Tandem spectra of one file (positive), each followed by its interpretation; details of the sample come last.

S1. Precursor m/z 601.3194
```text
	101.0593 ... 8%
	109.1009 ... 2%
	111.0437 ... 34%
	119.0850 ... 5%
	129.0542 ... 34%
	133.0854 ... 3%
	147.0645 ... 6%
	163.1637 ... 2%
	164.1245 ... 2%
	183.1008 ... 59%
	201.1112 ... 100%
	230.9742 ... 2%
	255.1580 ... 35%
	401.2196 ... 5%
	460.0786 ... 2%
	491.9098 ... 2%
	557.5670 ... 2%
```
Likely (AA-BD)3 cyclic, O=C1CCCCC(=O)OCCCCOC(=O)CCCCC(=O)OCCCCOC(=O)CCCCC(=O)OCCCCO1 or a close isomer (C30H48O12, [M+H]+). Confidence 0.76. tR 701 s.
Fragment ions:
- 101.0593 C5H9O2+
- 111.0437 C6H7O2+
- 119.0850 C9H11+
- 129.0542 C6H9O3+
- 147.0645 C6H11O4+
- 183.1008 C10H15O3+
- 201.1112 C10H17O4+
- 255.1580 C14H23O4+
Chance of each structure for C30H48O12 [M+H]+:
- (AA-BD)3 cyclic, O=C1CCCCC(=O)OCCCCOC(=O)CCCCC(=O)OCCCCOC(=O)CCCCC(=O)OCCCCO1 (40%)
- something else (60%)

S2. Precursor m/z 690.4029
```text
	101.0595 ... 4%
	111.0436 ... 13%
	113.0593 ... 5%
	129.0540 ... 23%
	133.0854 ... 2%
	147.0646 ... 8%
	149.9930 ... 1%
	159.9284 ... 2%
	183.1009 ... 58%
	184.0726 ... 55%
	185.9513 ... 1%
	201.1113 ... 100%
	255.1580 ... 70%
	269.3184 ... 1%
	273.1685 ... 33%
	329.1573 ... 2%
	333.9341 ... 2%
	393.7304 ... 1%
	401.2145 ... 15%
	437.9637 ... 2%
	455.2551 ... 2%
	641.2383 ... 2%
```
Tentative formulas, best first: C34H60NO13+, score 0.54. The first would be C34H56O13 as [M+NH4]+. Assuming C34H60NO13+: assigned ions: 401.2145 C20H33O8+, 273.1685 C14H25O5+, 255.1580 C14H23O4+, 201.1113 C10H17O4+, 183.1009 C10H15O3+, 147.0646 C6H11O4+, 129.0540 C6H9O3+, 113.0593 C6H9O2+, 111.0436 C6H7O2+, 101.0595 C5H9O2+. tR 703 s.

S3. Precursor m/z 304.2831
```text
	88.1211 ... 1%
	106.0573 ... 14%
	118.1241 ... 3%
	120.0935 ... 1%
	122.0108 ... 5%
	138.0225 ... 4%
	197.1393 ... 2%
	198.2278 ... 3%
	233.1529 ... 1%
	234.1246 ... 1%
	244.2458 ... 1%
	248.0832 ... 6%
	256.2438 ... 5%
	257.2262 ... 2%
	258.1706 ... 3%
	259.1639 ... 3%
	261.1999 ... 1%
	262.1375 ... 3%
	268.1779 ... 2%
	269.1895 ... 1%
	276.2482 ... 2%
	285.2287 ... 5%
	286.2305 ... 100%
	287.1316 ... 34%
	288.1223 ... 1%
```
Best ion formula, uncertain: C17H38NO3+. This scan alone may not settle the call. Some main peaks are unassigned, so the spectrum may be mixed. tR 704 s.

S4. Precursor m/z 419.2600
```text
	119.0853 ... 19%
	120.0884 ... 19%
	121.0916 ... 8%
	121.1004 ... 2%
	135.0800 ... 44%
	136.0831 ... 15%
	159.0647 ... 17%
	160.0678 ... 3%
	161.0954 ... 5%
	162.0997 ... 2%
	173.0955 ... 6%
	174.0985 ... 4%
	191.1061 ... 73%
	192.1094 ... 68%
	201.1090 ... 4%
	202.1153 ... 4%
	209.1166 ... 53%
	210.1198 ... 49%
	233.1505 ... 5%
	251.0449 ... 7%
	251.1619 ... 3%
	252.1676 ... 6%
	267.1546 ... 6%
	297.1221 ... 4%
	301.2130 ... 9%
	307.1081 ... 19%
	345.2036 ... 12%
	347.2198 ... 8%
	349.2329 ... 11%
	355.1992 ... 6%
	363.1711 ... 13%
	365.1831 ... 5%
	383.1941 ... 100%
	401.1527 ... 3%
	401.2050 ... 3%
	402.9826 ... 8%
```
Fragments with one fitting formula: 159.0647 C7H11O4+, 135.0800 C9H11O+, 119.0853 C9H11+. tR 705 s.

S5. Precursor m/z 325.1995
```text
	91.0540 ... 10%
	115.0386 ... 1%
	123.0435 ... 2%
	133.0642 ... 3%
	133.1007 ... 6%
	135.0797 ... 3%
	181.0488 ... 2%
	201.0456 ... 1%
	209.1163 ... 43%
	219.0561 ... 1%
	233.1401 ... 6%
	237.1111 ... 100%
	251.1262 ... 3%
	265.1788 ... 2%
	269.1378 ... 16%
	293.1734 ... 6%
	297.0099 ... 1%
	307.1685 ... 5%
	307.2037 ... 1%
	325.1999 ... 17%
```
Best ion formula, uncertain: C18H29O5+. This scan alone may not settle the call. Confidence 0.65. tR 711 s.
Fragment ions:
- 91.0540 C7H7+
- 133.1007 C10H13+
- 209.1163 C12H17O3+
- 237.1111 C13H17O4+
- 269.1378 C14H21O5+
- 293.1734 C17H25O4+
- 325.1999 C18H29O5+ precursor

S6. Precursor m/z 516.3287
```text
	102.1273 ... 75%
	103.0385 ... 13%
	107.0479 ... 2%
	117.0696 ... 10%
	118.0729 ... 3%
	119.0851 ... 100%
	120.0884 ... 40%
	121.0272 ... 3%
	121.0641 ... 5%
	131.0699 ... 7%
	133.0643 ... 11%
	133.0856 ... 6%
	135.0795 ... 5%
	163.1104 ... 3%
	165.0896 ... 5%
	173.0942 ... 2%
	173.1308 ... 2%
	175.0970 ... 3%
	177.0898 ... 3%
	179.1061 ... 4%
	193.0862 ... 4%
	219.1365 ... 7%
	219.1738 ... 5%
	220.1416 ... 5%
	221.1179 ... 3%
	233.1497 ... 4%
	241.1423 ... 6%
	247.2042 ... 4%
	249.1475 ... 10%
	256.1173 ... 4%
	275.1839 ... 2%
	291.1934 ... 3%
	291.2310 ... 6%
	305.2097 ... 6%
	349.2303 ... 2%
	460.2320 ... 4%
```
Fragments with one fitting formula: 133.0856 C6H13O3+, 131.0699 C6H11O3+, 119.0851 C9H11+, 117.0696 C9H9+, 103.0385 C4H7O3+, 102.1273 C6H16N+. tR 712 s.

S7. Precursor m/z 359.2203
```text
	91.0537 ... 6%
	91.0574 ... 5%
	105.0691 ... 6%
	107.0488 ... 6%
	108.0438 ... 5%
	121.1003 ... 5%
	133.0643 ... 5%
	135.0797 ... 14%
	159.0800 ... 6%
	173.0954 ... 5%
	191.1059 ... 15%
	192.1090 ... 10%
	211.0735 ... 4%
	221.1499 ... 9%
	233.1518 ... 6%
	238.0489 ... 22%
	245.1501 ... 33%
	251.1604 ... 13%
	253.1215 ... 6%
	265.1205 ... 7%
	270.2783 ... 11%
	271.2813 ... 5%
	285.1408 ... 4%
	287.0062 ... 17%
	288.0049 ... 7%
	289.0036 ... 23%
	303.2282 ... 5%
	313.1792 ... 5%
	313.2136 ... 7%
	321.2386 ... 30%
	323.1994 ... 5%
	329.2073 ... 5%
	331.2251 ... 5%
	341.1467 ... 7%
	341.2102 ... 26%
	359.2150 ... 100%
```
Precursor loses H2O to 341.2102, CO to 331.2251, 2 H2O to 323.1994, C2H6O to 313.1792. Fragments with one fitting formula: 135.0797 C9H11O+, 121.1003 C9H13+, 108.0438 C6H6NO+, 107.0488 C7H7O+, 105.0691 C8H9+, 91.0537 C7H7+. Possible markers: 91.0537 (benzyl or tropylium). tR 716 s.

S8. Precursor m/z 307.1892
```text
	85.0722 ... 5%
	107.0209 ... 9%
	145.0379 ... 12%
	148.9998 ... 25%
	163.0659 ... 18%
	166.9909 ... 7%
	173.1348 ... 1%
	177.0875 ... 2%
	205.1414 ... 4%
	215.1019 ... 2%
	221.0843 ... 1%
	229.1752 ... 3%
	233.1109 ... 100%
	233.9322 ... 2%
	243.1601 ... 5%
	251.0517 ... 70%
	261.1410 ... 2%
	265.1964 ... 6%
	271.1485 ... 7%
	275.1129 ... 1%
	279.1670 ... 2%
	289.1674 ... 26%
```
Composition C18H27O4+; not identified further. This scan alone may not settle the call. Some main peaks are unassigned, so the spectrum may be mixed. tR 723 s.

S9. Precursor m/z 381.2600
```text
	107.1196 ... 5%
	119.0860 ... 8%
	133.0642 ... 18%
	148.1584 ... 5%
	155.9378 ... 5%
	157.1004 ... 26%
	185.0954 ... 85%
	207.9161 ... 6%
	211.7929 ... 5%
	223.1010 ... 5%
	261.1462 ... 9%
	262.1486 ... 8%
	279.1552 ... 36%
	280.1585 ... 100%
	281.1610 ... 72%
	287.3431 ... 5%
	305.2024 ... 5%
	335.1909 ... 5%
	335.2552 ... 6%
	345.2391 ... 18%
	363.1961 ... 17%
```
Precursor loses 2 H2O to 345.2391. Fragments with one fitting formula: 157.1004 C12H13+. tR 723 s.

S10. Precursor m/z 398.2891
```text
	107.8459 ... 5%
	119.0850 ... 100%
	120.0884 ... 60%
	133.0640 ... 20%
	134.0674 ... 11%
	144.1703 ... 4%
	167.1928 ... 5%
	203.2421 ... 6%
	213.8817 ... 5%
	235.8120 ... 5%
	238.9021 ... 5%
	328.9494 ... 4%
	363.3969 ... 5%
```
Best ion formula, uncertain: C22H40NO5+. This scan alone may not settle the call. Confidence 0.82. tR 726 s.
Fragment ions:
- 119.0850 C9H11+
- 133.0640 C9H9O+

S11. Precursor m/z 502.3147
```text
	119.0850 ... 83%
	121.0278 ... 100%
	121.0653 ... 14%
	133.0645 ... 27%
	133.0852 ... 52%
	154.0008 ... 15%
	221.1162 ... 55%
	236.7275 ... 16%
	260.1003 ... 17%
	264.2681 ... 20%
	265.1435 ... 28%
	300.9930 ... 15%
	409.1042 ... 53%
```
Best ion formula, uncertain: C29H44NO6+. Confidence 0.51. tR 727 s.
Fragment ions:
- 119.0850 C9H11+
- 121.0278 C7H5O2+
- 121.0653 C8H9O+
- 133.0645 C9H9O+
- 221.1162 C13H17O3+
- 264.2681 C18H34N+
- 265.1435 C15H21O4+

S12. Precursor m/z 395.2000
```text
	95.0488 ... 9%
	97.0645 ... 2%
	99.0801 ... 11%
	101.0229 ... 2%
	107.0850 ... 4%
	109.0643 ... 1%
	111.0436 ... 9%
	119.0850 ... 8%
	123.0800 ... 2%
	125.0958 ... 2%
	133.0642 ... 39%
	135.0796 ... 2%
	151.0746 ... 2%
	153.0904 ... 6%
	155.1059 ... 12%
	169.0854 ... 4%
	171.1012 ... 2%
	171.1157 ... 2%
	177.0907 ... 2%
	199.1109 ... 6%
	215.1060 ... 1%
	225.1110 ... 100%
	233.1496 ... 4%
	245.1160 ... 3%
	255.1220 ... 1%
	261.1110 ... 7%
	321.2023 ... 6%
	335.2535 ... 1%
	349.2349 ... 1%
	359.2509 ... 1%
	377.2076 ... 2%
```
Fragments with one fitting formula: 155.1059 C9H15O2+, 119.0850 C9H11+, 111.0436 C6H7O2+, 99.0801 C6H11O+, 95.0488 C6H7O+. tR 729 s.

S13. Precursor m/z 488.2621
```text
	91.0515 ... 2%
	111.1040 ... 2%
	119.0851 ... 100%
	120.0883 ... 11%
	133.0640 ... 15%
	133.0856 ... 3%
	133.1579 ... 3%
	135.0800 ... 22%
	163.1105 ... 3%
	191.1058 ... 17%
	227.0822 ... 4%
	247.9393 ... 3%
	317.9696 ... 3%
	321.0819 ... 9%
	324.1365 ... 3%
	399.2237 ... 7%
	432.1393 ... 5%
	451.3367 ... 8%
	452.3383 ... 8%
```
Best ion formula, uncertain: C27H38NO7+. This scan alone may not settle the call. Confidence 0.75. tR 740 s.
Fragment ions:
- 119.0851 C9H11+
- 133.0640 C9H9O+
- 135.0800 C9H11O+
- 191.1058 C12H15O2+

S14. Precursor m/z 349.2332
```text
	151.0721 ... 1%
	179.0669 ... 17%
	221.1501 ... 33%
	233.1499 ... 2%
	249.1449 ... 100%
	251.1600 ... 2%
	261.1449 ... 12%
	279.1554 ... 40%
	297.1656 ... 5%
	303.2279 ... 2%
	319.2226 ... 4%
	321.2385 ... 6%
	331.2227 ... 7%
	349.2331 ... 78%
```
Tentative formulas, best first: C19H34NaO4+, score 0.36. tR 743 s.

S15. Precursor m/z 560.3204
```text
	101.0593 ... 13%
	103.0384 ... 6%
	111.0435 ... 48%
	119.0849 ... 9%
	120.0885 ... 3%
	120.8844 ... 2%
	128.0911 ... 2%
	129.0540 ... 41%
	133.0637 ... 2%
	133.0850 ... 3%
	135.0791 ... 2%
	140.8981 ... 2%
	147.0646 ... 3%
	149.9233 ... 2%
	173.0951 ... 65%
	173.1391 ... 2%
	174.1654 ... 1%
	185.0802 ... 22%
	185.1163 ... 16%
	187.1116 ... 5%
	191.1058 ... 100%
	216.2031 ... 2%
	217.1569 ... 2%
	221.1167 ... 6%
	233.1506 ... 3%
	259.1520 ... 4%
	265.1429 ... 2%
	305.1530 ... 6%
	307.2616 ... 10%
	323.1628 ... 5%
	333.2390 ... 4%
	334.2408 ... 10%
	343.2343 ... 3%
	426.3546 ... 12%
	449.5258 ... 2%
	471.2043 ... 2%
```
Likely formula C31H42O8 ([M+NH4]+, ion C31H46NO8+). Confidence 0.72. tR 751 s.
Fragment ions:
- 101.0593 C5H9O2+
- 103.0384 C4H7O3+
- 111.0435 C6H7O2+
- 119.0849 C9H11+
- 129.0540 C6H9O3+
- 173.0951 C12H13O+
- 185.0802 C9H13O4+
- 185.1163 C10H17O3+
- 187.1116 C13H15O+
- 191.1058 C12H15O2+
- 221.1167 C13H17O3+
- 305.1530 C21H21O2+
- 307.2616 C20H35O2+
- 323.1628 C21H23O3+

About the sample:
Sample origin: Homo sapiens
Instrument: LTQ Orbitrap Velos
Preparation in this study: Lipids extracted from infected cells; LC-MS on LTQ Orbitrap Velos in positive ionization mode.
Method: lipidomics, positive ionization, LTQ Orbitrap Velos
Strain: 2B4
Treatment: mock infection
Time: 24 h post-infection
Material: cells
Dose: MOI 5
Title: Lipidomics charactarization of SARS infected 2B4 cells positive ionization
Keywords: proteomics
